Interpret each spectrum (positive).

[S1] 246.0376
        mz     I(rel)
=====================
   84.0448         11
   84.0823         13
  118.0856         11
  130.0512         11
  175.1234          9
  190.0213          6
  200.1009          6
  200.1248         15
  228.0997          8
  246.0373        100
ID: Small ions: 84.0448 C4H6NO+. Commonly read as 84.0448 (glutamate or glutamine fragment), though other structures fit. Formula: undetermined. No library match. Retention time: 34 s.

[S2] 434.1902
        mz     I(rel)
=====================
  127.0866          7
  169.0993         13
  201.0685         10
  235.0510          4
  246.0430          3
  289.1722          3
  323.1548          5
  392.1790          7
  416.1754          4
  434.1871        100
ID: Precursor loses C2H2O to 392.1790. Ion formula probably C25H28N3O2S+. This scan alone may not settle the call. Retention time: 34 s.

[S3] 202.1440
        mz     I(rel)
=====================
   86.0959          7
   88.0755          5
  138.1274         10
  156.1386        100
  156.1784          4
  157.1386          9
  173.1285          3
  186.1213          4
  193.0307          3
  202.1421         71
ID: Precursor loses CH2O2 to 156.1386, CH2O2 + H2O to 138.1274. Tentative formulas, best first: C10H20NO3+ (score 0.88, explains 39%). The first would be C10H19NO3 as [M+H]+. If C10H20NO3+: main product ions: 156.1386 C9H18NO+, 138.1274 C9H16N+, 88.0755 C4H10NO+, 86.0959 C5H12N+. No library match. Retention time: 34 s.

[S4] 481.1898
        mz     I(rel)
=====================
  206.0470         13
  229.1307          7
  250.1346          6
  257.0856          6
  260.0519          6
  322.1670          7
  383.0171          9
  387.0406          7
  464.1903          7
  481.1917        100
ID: Formula: undetermined. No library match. Retention time: 36 s.

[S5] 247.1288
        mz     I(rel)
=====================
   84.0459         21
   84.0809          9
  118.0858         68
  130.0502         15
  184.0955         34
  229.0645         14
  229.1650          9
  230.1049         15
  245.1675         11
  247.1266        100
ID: Precursor loses C5H7NO3 to 118.0858. Small ions: 130.0502 C5H8NO3+, 118.0858 C5H12NO2+, 84.0809 C5H10N+. Formula: undetermined. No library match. Retention time: 37 s.

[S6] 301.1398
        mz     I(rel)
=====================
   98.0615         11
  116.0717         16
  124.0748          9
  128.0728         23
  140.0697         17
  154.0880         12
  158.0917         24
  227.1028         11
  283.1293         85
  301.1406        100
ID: Precursor loses H2O to 283.1293, C8H13NO5 to 98.0615. Tentative formulas, best first: C13H21N2O6+ (score 0.35, explains 22%). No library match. Retention time: 38 s.

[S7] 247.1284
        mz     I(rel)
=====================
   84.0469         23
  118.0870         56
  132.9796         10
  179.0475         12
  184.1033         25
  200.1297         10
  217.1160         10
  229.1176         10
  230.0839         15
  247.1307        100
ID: Precursor loses H2O to 229.1176. Formula: undetermined. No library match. Retention time: 39 s.

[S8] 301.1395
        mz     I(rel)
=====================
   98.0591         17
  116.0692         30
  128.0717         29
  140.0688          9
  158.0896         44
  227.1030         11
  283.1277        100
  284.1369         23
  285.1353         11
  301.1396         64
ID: Precursor loses H2O to 283.1277, C8H13NO5 to 98.0591. Formula: undetermined. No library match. Retention time: 39 s.

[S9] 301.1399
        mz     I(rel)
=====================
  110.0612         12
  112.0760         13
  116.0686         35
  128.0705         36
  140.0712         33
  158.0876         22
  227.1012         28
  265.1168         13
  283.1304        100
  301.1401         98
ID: Small ions: 128.0705 C6H10NO2+, 112.0760 C6H10NO+. Formula: undetermined. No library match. Retention time: 40 s.

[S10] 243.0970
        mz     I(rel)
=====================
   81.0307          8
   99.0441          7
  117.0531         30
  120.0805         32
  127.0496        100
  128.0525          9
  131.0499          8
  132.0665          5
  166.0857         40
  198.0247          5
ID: Likely formula C10H14N2O5 ([M+H]+, ion C10H15N2O5+). This scan alone may not settle the call. Confidence 0.78. Retention time: 43 s.
Structure candidates for C10H14N2O5 [M+H]+, most likely first: Thymidine, Cc1cn(C2CC(O)C(CO)O2)c(=O)[nH]c1=O 0.21 | Cc1cn(C2OCC(O)C2CO)c(=O)nc1O 0.04 | other 0.75

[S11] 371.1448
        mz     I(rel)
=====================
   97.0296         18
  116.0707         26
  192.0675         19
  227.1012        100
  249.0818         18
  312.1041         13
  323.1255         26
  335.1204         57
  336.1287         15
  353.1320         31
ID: The ion is C16H23N2O8+. This scan alone may not settle the call. Retention time: 44 s.

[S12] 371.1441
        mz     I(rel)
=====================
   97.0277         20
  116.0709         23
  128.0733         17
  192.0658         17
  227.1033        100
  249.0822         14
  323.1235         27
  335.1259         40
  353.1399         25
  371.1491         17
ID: Ion formula probably C16H23N2O8+. This scan alone may not settle the call. Confidence 0.86. Retention time: 45 s.

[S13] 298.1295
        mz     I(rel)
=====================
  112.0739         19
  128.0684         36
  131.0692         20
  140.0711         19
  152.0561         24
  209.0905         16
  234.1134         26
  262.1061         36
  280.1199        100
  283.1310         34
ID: Precursor loses H2O to 280.1199, CH2O2 + H2O to 234.1134. Ion formula probably C14H20NO6+. This scan alone may not settle the call. Retention time: 45 s.

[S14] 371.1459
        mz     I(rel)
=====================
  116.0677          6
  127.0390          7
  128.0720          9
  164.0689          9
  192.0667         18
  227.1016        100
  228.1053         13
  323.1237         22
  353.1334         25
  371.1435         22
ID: Small ions: 127.0390 C6H7O3+. Formula: undetermined. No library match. Retention time: 46 s.

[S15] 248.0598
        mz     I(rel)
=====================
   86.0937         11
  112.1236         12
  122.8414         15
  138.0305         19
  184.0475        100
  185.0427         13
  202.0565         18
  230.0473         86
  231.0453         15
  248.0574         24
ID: Formula: undetermined. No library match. Retention time: 46 s.

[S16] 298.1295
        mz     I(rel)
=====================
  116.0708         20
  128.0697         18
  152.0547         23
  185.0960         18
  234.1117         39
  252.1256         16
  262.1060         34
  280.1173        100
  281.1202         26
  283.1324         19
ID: The ion is C14H20NO6+. This scan alone may not settle the call. Confidence 0.94. Retention time: 46 s.

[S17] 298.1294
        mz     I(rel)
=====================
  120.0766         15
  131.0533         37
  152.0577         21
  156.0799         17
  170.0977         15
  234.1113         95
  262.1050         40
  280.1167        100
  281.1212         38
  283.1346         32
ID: Ion formula probably C14H20NO6+. Retention time: 48 s.

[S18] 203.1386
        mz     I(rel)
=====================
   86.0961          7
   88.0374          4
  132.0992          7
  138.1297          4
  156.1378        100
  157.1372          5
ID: The ion is C9H19N2O3+. This scan alone may not settle the call. Retention time: 48 s.

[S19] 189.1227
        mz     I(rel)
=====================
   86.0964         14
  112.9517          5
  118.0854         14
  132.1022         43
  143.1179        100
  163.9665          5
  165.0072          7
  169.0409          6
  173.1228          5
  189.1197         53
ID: Precursor loses CH2O2 to 143.1179. Tentative formulas, best first: C8H17N2O3+ (score 0.83, explains 45%). The first would be C8H16N2O3 as [M+H]+. If C8H17N2O3+: main product ions: 143.1179 C7H15N2O+, 132.1022 C6H14NO2+, 86.0964 C5H12N+. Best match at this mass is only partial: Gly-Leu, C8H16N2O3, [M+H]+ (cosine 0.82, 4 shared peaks). Retention time: 48 s.

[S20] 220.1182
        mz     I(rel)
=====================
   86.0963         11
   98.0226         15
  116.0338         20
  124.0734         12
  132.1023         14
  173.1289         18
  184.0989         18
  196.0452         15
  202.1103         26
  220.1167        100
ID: Assigned ions: 132.1023 C6H14NO2+, 116.0338 C4H6NO3+, 98.0226 C4H4NO2+, 86.0963 C5H12N+. The ion is C9H18NO5+. Retention time: 49 s.

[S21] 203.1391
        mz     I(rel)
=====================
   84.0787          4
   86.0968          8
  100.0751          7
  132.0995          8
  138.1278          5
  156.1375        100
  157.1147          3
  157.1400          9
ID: The ion is C9H19N2O3+. This scan alone may not settle the call. Retention time: 49 s.

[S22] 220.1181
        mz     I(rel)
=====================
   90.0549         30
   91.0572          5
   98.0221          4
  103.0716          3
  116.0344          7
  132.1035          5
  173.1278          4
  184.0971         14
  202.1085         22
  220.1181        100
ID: Precursor loses H2O to 202.1085, 2 H2O to 184.0971. [M+H]+ of C9H17NO5, probably pantothenic acid, CC(C)(CO)C(O)C(=O)NCCC(=O)O. Class: Organooxygen compounds. This scan alone may not settle the call. Confidence 0.86. Retention time: 49 s.
Structure candidates for C9H17NO5 [M+H]+, most likely first: pantothenic acid, CC(C)(CO)C(O)C(=O)NCCC(=O)O 0.86 | other 0.14

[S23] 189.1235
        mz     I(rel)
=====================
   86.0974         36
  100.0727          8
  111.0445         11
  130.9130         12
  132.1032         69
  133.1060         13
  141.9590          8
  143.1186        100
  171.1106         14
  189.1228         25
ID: Precursor loses CH2O2 to 143.1186. Likely formula C8H16N2O3 ([M+H]+, ion C8H17N2O3+). Class: Carboxylic acids and derivatives. This scan alone may not settle the call. Confidence 0.93. Retention time: 49 s.
Structure candidates for C8H16N2O3 [M+H]+, most likely first: Gly-Ile, CCC(C)C(NC(=O)CN)C(=O)O 0.15 | other 0.85

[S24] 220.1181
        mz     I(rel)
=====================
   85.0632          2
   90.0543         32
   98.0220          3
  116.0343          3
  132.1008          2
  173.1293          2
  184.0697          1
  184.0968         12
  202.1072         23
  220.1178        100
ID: Precursor loses H2O to 202.1072, 2 H2O to 184.0968. [M+H]+ of C9H17NO5, probably pantothenic acid, CC(C)(CO)C(O)C(=O)NCCC(=O)O. Class: Organooxygen compounds. This scan alone may not settle the call. Confidence 0.86. Retention time: 50 s.
Structure candidates for C9H17NO5 [M+H]+, most likely first: pantothenic acid, CC(C)(CO)C(O)C(=O)NCCC(=O)O 0.86 | other 0.14

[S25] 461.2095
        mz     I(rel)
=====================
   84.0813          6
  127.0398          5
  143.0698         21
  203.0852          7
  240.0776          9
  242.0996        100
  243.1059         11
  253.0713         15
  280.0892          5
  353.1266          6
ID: Ion formula probably C18H34N2NaO10+. This scan alone may not settle the call. Confidence 0.65. Retention time: 50 s.

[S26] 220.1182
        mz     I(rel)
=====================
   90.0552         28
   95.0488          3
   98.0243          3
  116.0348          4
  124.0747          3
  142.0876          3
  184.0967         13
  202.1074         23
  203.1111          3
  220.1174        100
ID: Precursor loses H2O to 202.1074, 2 H2O to 184.0967. Assigned ions: 202.1074 C9H16NO4+, 184.0967 C9H14NO3+, 116.0348 C4H6NO3+, 90.0552 C3H8NO2+. [M+H]+ of C9H17NO5, probably pantothenic acid, CC(C)(CO)C(O)C(=O)NCCC(=O)O. Confidence 0.82. Retention time: 51 s.
Structure candidates for C9H17NO5 [M+H]+, most likely first: pantothenic acid, CC(C)(CO)C(O)C(=O)NCCC(=O)O 0.82 | other 0.18

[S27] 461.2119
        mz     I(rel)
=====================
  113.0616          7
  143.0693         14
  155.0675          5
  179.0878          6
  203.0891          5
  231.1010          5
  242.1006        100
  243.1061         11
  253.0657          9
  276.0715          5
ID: Ion formula probably C18H34N2NaO10+. This scan alone may not settle the call. Confidence 0.51. Retention time: 51 s.

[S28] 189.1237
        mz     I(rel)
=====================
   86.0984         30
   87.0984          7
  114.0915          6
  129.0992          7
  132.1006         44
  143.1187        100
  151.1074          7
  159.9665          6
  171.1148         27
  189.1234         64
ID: Precursor loses CH2O2 to 143.1187. The ion is C8H17N2O3+. This scan alone may not settle the call. Retention time: 52 s.

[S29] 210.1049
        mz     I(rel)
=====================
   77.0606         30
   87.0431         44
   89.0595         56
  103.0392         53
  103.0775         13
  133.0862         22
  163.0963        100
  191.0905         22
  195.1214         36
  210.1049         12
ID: Formula: undetermined. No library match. Retention time: 52 s.

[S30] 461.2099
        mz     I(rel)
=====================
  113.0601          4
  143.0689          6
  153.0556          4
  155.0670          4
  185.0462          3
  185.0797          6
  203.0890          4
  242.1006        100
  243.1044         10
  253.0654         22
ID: The ion is C18H34N2NaO10+. This scan alone may not settle the call. Confidence 0.94. Retention time: 53 s.

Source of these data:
Organism or sample type: Homo sapiens
Instrument: maXis
Study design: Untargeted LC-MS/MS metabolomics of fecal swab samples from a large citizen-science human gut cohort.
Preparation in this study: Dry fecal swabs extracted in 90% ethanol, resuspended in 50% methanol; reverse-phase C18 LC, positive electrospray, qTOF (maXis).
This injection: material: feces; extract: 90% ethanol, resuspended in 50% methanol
Dataset: AmericanGut3K dataset
Accession: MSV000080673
